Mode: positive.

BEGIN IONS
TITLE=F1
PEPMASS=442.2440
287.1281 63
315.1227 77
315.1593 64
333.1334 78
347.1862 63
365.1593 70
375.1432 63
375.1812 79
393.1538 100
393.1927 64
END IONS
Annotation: C22H36NO8+; most likely C22H32O8 as [M+NH4]+. No structure assigned. Much of the strong signal is not assigned to this ion. Elutes at 8.3 min.

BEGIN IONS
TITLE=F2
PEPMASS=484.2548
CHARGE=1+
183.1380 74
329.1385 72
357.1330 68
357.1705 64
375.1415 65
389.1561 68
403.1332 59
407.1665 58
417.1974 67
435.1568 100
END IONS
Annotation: Tentative composition C24H38NO9+. A better scan would help confirm this. Elutes at 8.3 min.

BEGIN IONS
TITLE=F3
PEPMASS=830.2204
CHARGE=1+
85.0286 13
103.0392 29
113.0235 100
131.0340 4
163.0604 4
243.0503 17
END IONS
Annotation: By mass alone: 113.0235 C5H5O3+, 103.0392 C4H7O3+, 85.0286 C4H5O2+. Elutes at 8.4 min.

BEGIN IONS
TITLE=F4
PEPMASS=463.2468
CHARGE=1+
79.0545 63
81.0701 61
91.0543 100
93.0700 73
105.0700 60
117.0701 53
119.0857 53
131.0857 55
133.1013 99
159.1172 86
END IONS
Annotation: By mass alone: 159.1172 C12H15+, 133.1013 C10H13+, 131.0857 C10H11+, 105.0700 C8H9+, 93.0700 C7H9+, 91.0543 C7H7+, 81.0701 C6H9+, 79.0545 C6H7+. Possible markers: 91.0543 (benzyl or tropylium). Tentative formulas, best first: C29H35O5+, score 0.61; C22H40O8P+, score 0.27. Elutes at 8.4 min.

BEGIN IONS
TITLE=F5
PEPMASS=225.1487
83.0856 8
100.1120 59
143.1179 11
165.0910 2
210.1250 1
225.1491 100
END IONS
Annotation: Ion formula C13H21O3+; adduct and structure open. A better scan would help confirm this. Elutes at 8.4 min.

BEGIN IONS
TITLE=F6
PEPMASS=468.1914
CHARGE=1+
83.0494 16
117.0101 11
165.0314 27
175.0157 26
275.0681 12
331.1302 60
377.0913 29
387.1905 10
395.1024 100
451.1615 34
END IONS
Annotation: By mass alone: 83.0494 C5H7O+. Elutes at 8.4 min.

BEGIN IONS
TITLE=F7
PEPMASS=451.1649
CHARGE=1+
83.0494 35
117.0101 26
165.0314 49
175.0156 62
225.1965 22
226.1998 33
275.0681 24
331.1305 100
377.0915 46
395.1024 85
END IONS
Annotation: Mass differences fit C4H8 to 395.1024. Tentative composition C19H33O8P2+. Elutes at 8.4 min.

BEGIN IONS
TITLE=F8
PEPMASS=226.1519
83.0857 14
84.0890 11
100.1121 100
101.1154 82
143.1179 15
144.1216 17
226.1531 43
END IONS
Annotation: Ion formula C13H21O3+; adduct and structure open. What was isolated is the M+1 isotope of that ion. Elutes at 8.4 min.

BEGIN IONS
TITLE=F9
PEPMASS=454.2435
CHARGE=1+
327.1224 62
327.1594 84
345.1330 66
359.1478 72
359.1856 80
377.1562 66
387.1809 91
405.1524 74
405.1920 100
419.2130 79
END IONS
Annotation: C23H36NO8+; most likely C23H32O8 as [M+NH4]+. No structure assigned. Elutes at 8.4 min.

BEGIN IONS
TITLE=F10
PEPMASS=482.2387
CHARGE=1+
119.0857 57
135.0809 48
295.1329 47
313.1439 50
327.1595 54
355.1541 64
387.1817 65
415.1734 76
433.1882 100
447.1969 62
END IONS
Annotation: Ion formula C24H36NO9+; adduct and structure open. A better scan would help confirm this. Elutes at 8.5 min.

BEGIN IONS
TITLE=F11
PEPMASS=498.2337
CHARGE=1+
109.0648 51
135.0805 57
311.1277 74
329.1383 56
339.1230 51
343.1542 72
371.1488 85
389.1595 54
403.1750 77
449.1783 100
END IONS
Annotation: C24H36NO10+; most likely C24H32O10 as [M+NH4]+. No structure assigned. Elutes at 8.5 min.

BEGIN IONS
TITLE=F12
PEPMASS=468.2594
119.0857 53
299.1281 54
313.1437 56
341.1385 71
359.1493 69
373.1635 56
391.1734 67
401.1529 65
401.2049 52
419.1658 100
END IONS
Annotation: Ion formula C24H38NO8+; adduct and structure open. Elutes at 8.5 min.

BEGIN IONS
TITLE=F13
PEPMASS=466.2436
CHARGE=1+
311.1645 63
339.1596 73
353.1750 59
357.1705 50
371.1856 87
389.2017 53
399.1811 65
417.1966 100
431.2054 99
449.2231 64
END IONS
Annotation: C24H36NO8+; most likely C24H32O8 as [M+NH4]+. No structure assigned. Elutes at 8.6 min.

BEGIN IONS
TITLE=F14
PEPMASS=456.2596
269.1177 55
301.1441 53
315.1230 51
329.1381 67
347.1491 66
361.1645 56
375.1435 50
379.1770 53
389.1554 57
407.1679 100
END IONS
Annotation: Ion formula C23H38NO8+; adduct and structure open. Much of the strong signal is not assigned to this ion. Elutes at 8.7 min.

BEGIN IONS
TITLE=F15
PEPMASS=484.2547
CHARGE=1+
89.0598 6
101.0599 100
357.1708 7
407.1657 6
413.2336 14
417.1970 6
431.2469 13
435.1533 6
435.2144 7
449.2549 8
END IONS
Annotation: C24H38NO9+; most likely C24H34O9 as [M+NH4]+. No structure assigned. A better scan would help confirm this. Elutes at 8.7 min.

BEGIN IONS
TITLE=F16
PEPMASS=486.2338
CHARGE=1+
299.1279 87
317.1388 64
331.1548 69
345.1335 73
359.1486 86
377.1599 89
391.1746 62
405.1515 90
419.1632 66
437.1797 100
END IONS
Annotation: Ion formula C23H36NO10+; adduct and structure open. Elutes at 8.8 min.

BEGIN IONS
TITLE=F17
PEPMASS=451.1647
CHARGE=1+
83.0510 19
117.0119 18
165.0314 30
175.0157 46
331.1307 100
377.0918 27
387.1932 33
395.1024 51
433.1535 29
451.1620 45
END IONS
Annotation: Mass differences fit H2O to 433.1535, C4H8 to 395.1024. Tentative composition C19H33O8P2+. Elutes at 8.8 min.

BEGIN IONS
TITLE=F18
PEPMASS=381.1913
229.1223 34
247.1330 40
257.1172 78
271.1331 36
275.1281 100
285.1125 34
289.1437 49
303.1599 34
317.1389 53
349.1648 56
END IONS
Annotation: Mass differences fit CH4O to 349.1648. C20H29O7+; most likely C20H28O7 as [M+H]+. No structure assigned. Elutes at 8.8 min.

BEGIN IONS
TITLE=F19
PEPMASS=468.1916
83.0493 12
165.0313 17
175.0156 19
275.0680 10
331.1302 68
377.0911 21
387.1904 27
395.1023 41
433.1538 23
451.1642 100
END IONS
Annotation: Likely metal adduct ion. Elutes at 8.8 min.

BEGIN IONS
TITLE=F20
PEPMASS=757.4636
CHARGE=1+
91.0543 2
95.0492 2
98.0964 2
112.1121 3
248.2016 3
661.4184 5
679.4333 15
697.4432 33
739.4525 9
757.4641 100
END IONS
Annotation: Mass differences fit H2O to 739.4525, C2H4O2 to 697.4432. C42H65N2O10+; most likely C42H64N2O10 as [M+H]+. No structure assigned. Elutes at 8.9 min.

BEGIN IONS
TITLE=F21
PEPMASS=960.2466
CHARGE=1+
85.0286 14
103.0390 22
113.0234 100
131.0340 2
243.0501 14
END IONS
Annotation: Tentative composition C36H50NO29+. Elutes at 8.9 min.
Ranked candidates for C36H46O29 [M+NH4]+: COC(=O)CC(OC(=O)CC(OC(=O)CC(O)C(=O)OC(CC(=O)OC(CC(=O)OC)C(=O)OC)C(=O)OC(CC(=O)OC)C(=O)OC)C(=O)OC(CC(=O)OC)C(=O)OC)C(=O)OC (0.30); other (0.70)

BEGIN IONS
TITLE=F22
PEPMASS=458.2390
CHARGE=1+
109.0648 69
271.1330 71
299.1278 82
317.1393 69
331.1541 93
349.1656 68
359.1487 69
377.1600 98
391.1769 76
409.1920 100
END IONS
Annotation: C22H36NO9+; most likely C22H32O9 as [M+NH4]+. No structure assigned. Elutes at 8.9 min.

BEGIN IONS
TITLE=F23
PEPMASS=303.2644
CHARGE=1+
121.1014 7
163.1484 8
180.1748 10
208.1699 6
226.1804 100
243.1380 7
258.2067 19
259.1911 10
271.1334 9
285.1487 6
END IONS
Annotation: Mass differences fit C2H7N to 258.2067. Tentative composition C16H35N2O3+. Elutes at 9.0 min.

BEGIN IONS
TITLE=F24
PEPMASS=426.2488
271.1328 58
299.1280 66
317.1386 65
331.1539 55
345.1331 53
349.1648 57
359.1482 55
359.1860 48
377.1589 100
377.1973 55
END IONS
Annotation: C22H36NO7+; most likely C22H32O7 as [M+NH4]+. No structure assigned. Elutes at 9.0 min.

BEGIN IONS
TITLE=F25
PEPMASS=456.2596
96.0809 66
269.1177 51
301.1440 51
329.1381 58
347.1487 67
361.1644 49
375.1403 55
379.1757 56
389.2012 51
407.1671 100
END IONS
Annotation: Ion formula C23H38NO8+; adduct and structure open. Elutes at 9.0 min.

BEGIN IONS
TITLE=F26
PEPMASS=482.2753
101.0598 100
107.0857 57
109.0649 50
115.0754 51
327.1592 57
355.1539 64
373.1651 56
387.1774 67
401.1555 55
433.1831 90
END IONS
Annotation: Ion formula C25H40NO8+; adduct and structure open. A better scan would help confirm this. Elutes at 9.0 min.

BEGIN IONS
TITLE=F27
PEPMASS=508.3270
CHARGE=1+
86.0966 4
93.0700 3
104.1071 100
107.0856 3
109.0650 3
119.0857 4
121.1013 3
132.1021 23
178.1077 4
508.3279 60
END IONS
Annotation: Tentatively CCC=CCC=CCC=CCC=CCC=CCC(=O)OCC(O)COC(OCC[N+](C)(C)C)C(=O)[O-] or a related isomer (C28H45NO7, [M+H]+). Elutes at 9.1 min.
Ranked candidates for C28H45NO7 [M+H]+: CCC=CCC=CCC=CCC=CCC=CCC(=O)OCC(O)COC(OCC[N+](C)(C)C)C(=O)[O-] (0.67); other (0.33)

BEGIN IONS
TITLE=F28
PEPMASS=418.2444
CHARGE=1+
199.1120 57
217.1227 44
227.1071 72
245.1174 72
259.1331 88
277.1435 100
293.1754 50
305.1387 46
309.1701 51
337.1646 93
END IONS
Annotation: C20H36NO8+; most likely C20H32O8 as [M+NH4]+. No structure assigned. Elutes at 9.1 min.

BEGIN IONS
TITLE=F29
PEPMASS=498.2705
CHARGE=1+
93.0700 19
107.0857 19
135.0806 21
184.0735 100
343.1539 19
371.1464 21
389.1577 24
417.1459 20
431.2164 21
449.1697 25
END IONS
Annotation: By mass alone: 135.0806 C9H11O+, 107.0857 C8H11+, 93.0700 C7H9+. Elutes at 9.1 min.

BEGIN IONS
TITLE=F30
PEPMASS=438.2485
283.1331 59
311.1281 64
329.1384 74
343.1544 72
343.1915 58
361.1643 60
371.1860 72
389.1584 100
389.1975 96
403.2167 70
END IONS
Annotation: C23H36NO7+; most likely C23H32O7 as [M+NH4]+. No structure assigned. Elutes at 9.2 min.

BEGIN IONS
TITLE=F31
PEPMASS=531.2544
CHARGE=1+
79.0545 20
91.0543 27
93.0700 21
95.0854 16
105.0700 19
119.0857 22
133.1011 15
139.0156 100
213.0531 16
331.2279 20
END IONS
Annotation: By mass alone: 133.1011 C10H13+, 119.0857 C9H11+, 105.0700 C8H9+, 95.0854 C7H11+, 93.0700 C7H9+, 91.0543 C7H7+, 79.0545 C6H7+. Possible markers: 91.0543 (benzyl or tropylium). Tentative formulas, best first: C26H44O7PS+, score 0.09. Elutes at 9.2 min.

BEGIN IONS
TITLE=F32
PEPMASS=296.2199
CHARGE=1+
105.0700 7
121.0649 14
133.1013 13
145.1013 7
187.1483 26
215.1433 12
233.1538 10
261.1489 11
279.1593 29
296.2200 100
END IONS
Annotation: Not annotated. Elutes at 9.2 min.

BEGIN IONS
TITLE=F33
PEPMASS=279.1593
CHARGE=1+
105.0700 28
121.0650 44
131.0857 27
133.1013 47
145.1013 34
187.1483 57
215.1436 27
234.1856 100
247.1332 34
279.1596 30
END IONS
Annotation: Mass differences fit CH4O to 247.1332, CH2O2 + H2O to 215.1436, C6H10O4 to 133.1013. Ion formula C16H23O4+; adduct and structure open. Elutes at 9.2 min.

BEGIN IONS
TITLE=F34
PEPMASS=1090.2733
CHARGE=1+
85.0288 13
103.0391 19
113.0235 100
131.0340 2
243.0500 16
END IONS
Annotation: By mass alone: 113.0235 C5H5O3+, 103.0391 C4H7O3+, 85.0288 C4H5O2+. Elutes at 9.2 min.

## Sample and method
Source given for the study: Ocean Environmental Samples
Acquired on: Q Exactive
Method: Q Exactive
Study: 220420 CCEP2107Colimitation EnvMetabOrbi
Tags: Ocean
